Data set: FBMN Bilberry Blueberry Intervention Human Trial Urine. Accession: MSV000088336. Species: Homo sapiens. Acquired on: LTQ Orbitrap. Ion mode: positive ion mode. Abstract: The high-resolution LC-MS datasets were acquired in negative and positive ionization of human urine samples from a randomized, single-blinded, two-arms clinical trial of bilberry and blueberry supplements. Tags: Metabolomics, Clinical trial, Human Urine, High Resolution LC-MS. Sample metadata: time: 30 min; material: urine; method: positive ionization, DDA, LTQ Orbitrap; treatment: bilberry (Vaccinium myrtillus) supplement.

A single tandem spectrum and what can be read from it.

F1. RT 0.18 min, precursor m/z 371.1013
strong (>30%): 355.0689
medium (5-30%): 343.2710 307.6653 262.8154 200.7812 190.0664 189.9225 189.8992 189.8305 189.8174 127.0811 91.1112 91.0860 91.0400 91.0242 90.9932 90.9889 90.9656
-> No confident formula. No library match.
